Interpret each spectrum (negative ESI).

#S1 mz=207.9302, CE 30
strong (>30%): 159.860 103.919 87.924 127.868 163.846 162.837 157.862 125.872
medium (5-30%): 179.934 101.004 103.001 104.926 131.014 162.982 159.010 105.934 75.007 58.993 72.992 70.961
Reads as inorganic or metal-containing ion. Elutes at 14 s.

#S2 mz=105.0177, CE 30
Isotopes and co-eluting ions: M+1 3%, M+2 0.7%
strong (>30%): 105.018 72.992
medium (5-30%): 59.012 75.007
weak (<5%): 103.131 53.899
Losses from the precursor: CH2O to 75.007, CH4O to 72.992, CH2O2 to 59.012. Elutes at 33 s.

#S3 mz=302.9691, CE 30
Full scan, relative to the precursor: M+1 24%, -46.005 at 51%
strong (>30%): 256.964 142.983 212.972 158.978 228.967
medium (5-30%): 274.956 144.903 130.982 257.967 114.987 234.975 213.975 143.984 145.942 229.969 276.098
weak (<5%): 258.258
Reads as inorganic or metal-containing ion. Elutes at 61 s.

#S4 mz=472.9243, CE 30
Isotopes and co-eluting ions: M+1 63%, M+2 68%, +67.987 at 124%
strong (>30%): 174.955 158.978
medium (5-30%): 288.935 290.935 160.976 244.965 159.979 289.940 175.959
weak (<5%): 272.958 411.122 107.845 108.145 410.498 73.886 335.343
Reads as inorganic or metal-containing ion. Elutes at 61 s.

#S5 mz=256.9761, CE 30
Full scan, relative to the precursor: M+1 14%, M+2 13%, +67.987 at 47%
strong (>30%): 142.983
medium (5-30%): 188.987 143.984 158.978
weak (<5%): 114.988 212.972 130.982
Reads as inorganic or metal-containing ion. Elutes at 62 s.

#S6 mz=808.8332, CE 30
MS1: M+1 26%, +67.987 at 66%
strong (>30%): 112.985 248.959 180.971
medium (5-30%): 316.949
Probably not a sample metabolite as such: salt cluster ion, C12H12O24Na10K-. Elutes at 64 s.

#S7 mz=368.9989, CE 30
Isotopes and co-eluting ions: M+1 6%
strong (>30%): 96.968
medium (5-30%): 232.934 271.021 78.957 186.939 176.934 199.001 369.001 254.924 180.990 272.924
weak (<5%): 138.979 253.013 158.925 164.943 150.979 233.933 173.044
Tentative formulas, best first: C8H11N4O9P2- (score 0.09, explains 63%). Elutes at 65 s.

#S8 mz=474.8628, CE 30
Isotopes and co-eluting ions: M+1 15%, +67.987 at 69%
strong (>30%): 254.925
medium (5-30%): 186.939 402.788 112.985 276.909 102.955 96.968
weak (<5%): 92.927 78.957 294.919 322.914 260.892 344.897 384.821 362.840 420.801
Reads as inorganic or metal-containing ion. Elutes at 66 s.

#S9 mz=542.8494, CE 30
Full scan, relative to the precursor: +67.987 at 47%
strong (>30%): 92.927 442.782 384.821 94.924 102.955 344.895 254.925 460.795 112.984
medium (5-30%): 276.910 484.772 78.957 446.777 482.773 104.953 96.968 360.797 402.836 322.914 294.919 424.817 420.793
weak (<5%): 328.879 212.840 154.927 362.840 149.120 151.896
Reads as inorganic or metal-containing ion. Elutes at 66 s.

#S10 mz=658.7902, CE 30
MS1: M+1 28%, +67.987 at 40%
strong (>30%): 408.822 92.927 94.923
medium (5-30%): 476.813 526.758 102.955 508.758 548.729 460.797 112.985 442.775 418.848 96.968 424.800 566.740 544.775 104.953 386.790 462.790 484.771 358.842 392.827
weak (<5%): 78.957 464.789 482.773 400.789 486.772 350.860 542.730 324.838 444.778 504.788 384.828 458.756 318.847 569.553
Reads as inorganic or metal-containing ion. Elutes at 66 s.

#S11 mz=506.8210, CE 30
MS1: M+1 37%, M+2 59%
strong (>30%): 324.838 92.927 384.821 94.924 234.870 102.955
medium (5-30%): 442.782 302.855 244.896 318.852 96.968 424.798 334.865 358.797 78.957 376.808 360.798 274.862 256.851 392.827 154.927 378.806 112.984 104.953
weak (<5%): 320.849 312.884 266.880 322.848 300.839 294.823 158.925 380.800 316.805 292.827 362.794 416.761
Reads as inorganic or metal-containing ion. Elutes at 66 s.

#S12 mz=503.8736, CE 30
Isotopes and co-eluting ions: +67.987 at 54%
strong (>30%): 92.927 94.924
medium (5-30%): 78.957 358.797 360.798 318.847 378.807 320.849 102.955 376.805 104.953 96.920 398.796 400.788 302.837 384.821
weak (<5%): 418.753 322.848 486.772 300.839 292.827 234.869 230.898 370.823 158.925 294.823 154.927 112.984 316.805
Reads as inorganic or metal-containing ion. Elutes at 66 s.

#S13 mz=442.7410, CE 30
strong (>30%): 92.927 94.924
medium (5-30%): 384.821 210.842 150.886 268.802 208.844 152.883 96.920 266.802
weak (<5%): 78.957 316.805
Reads as inorganic or metal-containing ion. Elutes at 67 s.

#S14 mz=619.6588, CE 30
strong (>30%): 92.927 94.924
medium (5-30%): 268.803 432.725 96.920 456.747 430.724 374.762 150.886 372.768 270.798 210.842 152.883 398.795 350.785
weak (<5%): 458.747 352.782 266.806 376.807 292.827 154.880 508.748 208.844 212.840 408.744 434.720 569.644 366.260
Reads as inorganic or metal-containing ion. Elutes at 68 s.

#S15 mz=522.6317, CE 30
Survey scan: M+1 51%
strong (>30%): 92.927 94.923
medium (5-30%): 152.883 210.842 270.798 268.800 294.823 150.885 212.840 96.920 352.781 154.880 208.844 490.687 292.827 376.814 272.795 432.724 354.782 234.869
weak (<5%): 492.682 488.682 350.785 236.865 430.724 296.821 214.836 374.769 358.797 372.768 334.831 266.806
Reads as inorganic or metal-containing ion. Elutes at 68 s.

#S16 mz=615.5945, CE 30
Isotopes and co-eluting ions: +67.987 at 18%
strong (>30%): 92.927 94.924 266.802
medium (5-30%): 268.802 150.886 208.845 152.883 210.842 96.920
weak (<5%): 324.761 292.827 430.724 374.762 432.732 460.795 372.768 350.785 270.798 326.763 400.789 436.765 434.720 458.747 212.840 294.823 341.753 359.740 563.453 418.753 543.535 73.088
Reads as inorganic or metal-containing ion. Elutes at 69 s.

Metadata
Organism: Homo sapiens
MS platform: Agilent 6545 QTOF
Material: breast cancer cells
Genotype: control (empty vector)
Extract: 80% methanol
Strain: MDA-MB-231
This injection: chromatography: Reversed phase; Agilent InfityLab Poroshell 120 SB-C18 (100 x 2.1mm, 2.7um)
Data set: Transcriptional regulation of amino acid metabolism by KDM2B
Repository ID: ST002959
